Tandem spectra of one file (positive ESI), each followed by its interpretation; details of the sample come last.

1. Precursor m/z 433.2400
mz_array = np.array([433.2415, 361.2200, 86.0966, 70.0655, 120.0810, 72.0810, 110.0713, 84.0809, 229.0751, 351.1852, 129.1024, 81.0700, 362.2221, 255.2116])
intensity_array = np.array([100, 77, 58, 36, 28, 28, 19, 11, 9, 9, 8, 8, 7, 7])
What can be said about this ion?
Fragments with one fitting formula: 129.1024 C6H13N2O+, 120.0810 C8H10N+, 110.0713 C5H8N3+, 86.0966 C5H12N+, 84.0809 C5H10N+, 81.0700 C6H9+, 72.0810 C4H10N+, 70.0655 C4H8N+. Often a marker: 120.0810 (phenylalanine immonium), 110.0713 (histidine immonium), 86.0966 (leucine or isoleucine immonium); isomers are possible. Retention time: 222 s.

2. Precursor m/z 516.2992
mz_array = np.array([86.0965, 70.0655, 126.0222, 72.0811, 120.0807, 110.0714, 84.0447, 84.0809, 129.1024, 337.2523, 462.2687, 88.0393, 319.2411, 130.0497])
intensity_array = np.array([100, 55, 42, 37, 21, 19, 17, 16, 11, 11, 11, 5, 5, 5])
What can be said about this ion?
Tentatively taurohyocholic acid, CC(CCC(=O)NCCS(=O)(=O)O)C1CCC2C3C(O)C(O)C4CC(O)CCC4(C)C3CCC12C or a related isomer (C26H45NO7S, [M+H]+). A better scan would help confirm this. Estimated probability 0.68. Retention time: 222 s.
Peaks:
- 70.0655 C4H8N+
- 72.0811 C4H10N+
- 84.0447 C4H6NO+
- 84.0809 C5H10N+
- 86.0965 C5H12N+
- 88.0393 C3H6NO2+
- 120.0807 C8H10N+
- 126.0222 C2H8NO3S+
- 130.0497 C5H8NO3+
- 319.2411 C24H31+
- 337.2523 C24H33O+
- 462.2687 C26H40NO4S+ loss of 3 H2O
Possible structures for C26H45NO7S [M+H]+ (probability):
- taurohyocholic acid, CC(CCC(=O)NCCS(=O)(=O)O)C1CCC2C3C(O)C(O)C4CC(O)CCC4(C)C3CCC12C: 8%
- CC(CCC(=O)NCCS(=O)(=O)O)C1CCC2C3(O)CCC4CC(O)CCC4(C)C3CC(O)C12C: 5%
- not listed: 87%

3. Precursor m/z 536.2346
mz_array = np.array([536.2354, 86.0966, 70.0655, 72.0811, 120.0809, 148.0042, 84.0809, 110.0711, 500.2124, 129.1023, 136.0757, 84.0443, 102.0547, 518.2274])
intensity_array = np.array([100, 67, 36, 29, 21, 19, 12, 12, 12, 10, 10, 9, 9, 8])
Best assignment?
Ranked ion formulas (unconfirmed): C30H32F2N3O4+ (score 0.61, explains 96%); C24H34N5O9+ (score 0.22, explains 90%); C27H33F3N3O5+ (score 0.15, explains 96%). The first would be C30H31F2N3O4 as [M+H]+. Under C30H32F2N3O4+: fragment formulas: 518.2274 C30H30F2N3O3+, 500.2124 C30H28F2N3O2+, 148.0042 C4H3FNO4+, 136.0757 C8H10NO+, 129.1023 C6H13N2O+, 120.0809 C8H10N+, 110.0711 C5H8N3+, 102.0547 C4H8NO2+, 86.0966 C5H12N+, 84.0809 C5H10N+, 84.0443 C4H6NO+, 72.0811 C4H10N+, 70.0655 C4H8N+. Retention time: 219 s.

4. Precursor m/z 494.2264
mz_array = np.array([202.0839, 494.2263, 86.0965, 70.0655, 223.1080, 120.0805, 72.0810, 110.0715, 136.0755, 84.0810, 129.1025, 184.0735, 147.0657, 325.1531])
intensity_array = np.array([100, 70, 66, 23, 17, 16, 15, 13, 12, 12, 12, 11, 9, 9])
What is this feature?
Best ion formula, uncertain: C25H33N3NaO6+. Another ion of the same compound would help confirm this. Estimated probability 0.52. Retention time: 225 s.
Peaks:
- 70.0655 C4H8N+
- 72.0810 C4H10N+
- 84.0810 C5H10N+
- 86.0965 C5H12N+
- 110.0715 C5H8N3+
- 120.0805 C8H10N+
- 129.1025 C6H13N2O+
- 136.0755 C8H10NO+
- 147.0657 C6H11O4+
- 184.0735 C10H11NNaO+
- 202.0839 C10H13NNaO2+
- 223.1080 C11H15N2O3+
- 325.1531 C17H22N2NaO3+
- 494.2263 C25H33N3NaO6+ precursor

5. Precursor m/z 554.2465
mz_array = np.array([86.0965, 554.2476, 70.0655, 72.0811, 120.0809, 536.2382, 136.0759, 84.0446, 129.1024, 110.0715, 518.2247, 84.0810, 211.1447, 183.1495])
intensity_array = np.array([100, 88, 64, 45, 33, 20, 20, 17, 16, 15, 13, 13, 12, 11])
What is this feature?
Mass differences fit H2O to 536.2382, 2 H2O to 518.2247. Fragments with one fitting formula: 136.0759 C8H10NO+, 129.1024 C6H13N2O+, 120.0809 C8H10N+, 110.0715 C5H8N3+, 86.0965 C5H12N+, 84.0810 C5H10N+, 84.0446 C4H6NO+, 72.0811 C4H10N+, 70.0655 C4H8N+. Often a marker: 136.0759 (tyrosine immonium), 120.0809 (phenylalanine immonium), 110.0715 (histidine immonium); isomers are possible. Ranked ion formulas (unconfirmed): C27H37N3NaO8+ (score 0.43, explains 100%). Retention time: 222 s.

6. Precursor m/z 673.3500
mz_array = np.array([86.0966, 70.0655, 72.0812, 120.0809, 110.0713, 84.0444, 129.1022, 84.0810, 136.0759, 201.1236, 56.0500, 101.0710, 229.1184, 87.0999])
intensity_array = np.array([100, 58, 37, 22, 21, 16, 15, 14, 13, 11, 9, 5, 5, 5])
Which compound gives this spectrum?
Fragments with one fitting formula: 136.0759 C8H10NO+, 129.1022 C6H13N2O+, 120.0809 C8H10N+, 110.0713 C5H8N3+, 101.0710 C4H9N2O+, 86.0966 C5H12N+, 84.0810 C5H10N+, 84.0444 C4H6NO+, 72.0812 C4H10N+, 70.0655 C4H8N+, 56.0500 C3H6N+. Often a marker: 120.0809 (phenylalanine immonium), 110.0713 (histidine immonium), 86.0966 (leucine or isoleucine immonium); isomers are possible. Retention time: 223 s.

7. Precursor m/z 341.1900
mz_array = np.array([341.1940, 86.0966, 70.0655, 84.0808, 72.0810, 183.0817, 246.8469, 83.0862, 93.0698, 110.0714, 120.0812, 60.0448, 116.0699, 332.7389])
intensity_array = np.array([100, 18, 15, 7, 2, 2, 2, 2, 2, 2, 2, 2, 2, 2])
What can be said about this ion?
Fragments with one fitting formula: 120.0812 C8H10N+, 116.0699 C5H10NO2+, 110.0714 C5H8N3+, 93.0698 C7H9+, 86.0966 C5H12N+, 84.0808 C5H10N+, 83.0862 C6H11+, 72.0810 C4H10N+, 70.0655 C4H8N+, 60.0448 C2H6NO+. Often a marker: 86.0966 (leucine or isoleucine immonium), 84.0808 (lysine or pipecolate immonium), 70.0655 (proline immonium); isomers are possible. Retention time: 223 s.

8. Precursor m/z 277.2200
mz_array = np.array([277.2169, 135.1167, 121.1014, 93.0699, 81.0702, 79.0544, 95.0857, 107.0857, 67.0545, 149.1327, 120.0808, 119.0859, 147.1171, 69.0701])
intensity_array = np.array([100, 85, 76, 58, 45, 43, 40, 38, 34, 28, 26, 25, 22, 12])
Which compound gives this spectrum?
Fragments with one fitting formula: 69.0701 C5H9+, 67.0545 C5H7+. Retention time: 219 s.

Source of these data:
Sample origin: Mus musculus
Instrument: Q Exactive
Study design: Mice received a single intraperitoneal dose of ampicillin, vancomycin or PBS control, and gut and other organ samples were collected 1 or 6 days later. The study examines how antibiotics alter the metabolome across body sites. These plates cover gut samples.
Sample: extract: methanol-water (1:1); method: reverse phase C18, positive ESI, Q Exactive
Title: ABX 3D Mouse Plates 1-16
Accession: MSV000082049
